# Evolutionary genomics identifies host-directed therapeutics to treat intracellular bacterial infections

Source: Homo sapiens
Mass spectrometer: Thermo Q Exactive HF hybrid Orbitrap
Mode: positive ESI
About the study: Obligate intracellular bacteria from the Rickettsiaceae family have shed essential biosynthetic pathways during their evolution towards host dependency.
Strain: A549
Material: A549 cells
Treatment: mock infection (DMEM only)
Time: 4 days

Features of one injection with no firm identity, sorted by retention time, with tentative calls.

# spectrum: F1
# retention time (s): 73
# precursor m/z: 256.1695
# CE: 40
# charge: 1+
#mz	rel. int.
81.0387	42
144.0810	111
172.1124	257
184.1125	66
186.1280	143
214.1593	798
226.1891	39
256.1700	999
Losses from the precursor: C2H2O to 214.1593. Fragments: 186.1280 C13H16N+, 184.1125 C13H14N+, 172.1124 C12H14N+, 144.0810 C10H10N+. Ion formula C17H22NO+; adduct and structure open.

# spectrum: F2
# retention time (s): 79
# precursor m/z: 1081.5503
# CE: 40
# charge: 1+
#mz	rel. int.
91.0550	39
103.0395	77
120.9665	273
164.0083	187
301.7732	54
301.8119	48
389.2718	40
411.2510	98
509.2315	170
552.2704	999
Ion formula probably C52H88N2NaO16P2+. This ion alone may not settle the call. Some main peaks are unassigned, so the spectrum may be mixed.

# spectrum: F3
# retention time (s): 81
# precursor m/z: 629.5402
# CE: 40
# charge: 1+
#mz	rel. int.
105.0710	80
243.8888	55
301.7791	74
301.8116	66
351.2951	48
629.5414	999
Likely inorganic or metal-containing ion. Confidence 0.65.

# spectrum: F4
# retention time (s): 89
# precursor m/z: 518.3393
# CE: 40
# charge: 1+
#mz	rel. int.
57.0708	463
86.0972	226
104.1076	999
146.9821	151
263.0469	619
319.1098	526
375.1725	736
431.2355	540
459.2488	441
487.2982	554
Small ions: 104.1076 C5H14NO+, 86.0972 C5H12N+, 57.0708 C4H9+. Often a marker: 104.1076 (choline), 86.0972 (leucine or isoleucine immonium); isomers are possible. Formula: undetermined. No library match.

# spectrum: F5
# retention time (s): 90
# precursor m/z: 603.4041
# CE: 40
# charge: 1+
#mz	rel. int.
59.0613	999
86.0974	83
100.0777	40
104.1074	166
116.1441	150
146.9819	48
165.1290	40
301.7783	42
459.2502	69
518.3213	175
Small ions: 116.1441 C7H18N+, 104.1074 C5H14NO+, 86.0974 C5H12N+, 59.0613 C2H7N2+. Often a marker: 104.1074 (choline); isomers are possible. Formula: undetermined. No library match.

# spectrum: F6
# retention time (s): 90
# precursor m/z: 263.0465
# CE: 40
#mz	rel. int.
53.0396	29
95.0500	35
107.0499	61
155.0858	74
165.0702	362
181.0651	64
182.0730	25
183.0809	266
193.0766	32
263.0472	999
Losses from the precursor: HPO3 to 183.0809, H3PO4 to 165.0702. Fragment formulas: 183.0809 C13H11O+, 181.0651 C13H9O+, 165.0702 C13H9+, 155.0858 C12H11+, 107.0499 C7H7O+, 95.0500 C6H7O+. Likely formula C13H11O4P ([M+H]+, ion C13H12O4P+). Confidence 0.79.
Ranked candidates for C13H11O4P [M+H]+: 9H-fluoren-1-yl dihydrogen phosphate, O=P(O)(O)Oc1cccc2c1Cc1ccccc1-2: 17%; 11-hydroxy-5H-benzo[d][1,3,2]benzodioxaphosphocine 11-oxide, O=P1(O)Oc2ccccc2Cc2ccccc2O1: 8%; O=P1(O)Oc2ccccc2C(c2ccccc2)O1 (in silico): 4%; something else: 71%

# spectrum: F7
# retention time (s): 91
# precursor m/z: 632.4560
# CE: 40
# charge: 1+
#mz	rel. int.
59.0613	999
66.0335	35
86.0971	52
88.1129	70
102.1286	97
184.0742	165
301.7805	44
Small ions: 102.1286 C6H16N+, 88.1129 C5H14N+, 86.0971 C5H12N+, 59.0613 C2H7N2+. Formula: undetermined. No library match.

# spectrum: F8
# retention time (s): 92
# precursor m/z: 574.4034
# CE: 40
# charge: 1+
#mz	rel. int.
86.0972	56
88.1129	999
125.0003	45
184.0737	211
Small ions: 88.1129 C5H14N+, 86.0972 C5H12N+. Formula: undetermined. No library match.

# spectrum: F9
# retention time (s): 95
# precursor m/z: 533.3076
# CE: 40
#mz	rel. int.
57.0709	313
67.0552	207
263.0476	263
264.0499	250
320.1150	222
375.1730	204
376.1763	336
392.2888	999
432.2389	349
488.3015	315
Ion formula probably C26H47NO8P+. The selected precursor is its M+1 isotope peak. The spectrum may be mixed.

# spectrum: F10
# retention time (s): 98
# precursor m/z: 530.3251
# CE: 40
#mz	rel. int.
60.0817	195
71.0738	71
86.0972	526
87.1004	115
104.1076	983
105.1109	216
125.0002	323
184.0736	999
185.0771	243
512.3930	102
Fragment formulas: 184.0736 C5H15NO4P+, 104.1076 C5H14NO+. Likely formula C27H48NO7P ([M+H]+, ion C27H49NO7P+). Likely class: Glycerophospholipids. Confidence 0.81. The spectrum may be mixed.

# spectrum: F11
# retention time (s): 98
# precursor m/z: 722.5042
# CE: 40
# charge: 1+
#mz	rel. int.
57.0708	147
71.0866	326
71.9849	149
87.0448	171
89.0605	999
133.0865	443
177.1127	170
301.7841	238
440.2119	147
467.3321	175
Fragments: 133.0865 C6H13O3+, 89.0605 C4H9O2+. Ion formula probably C37H72NO12+. Confidence 0.69.
Ranked candidates for C37H68O12 [M+NH4]+: CCCCCCCCCc1ccc(OCCOCCOCCOCCOCCOCCOCCOCCOCCOCCOCCO)cc1: 48%; something else: 52%

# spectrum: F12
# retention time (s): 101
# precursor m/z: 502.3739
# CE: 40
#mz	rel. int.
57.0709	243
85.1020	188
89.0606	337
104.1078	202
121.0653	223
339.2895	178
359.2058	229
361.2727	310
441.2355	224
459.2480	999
Main product ions: 121.0653 C8H9O+, 104.1078 C5H14NO+, 85.1020 C6H13+, 57.0709 C4H9+. Ion formula probably C27H52NO7+. Confidence 0.55. The spectrum may be mixed.

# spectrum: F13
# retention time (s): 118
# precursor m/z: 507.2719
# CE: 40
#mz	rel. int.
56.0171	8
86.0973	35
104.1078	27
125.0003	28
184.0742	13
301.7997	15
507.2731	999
Small ions: 104.1078 C5H14NO+, 86.0973 C5H12N+. Often a marker: 104.1078 (choline); isomers are possible. Formula: undetermined. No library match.

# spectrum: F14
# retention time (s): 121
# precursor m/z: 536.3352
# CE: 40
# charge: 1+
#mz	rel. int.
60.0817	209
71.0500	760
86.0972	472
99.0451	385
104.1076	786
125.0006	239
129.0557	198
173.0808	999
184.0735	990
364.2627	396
Main product ions: 364.2627 C18H39NO4P+, 184.0735 C5H15NO4P+, 104.1076 C5H14NO+, 99.0451 C5H7O2+, 86.0972 C5H12N+, 71.0500 C4H7O+. Ion formula C26H51NO8P+; adduct and structure open. Likely class: Glycerophospholipids. Confidence 0.98.

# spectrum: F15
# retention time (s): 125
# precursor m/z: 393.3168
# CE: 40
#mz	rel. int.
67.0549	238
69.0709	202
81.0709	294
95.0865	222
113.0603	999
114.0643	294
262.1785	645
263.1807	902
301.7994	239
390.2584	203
Small ions: 113.0603 C6H9O2+, 95.0865 C7H11+, 81.0709 C6H9+, 67.0549 C5H7+. Formula: undetermined. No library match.
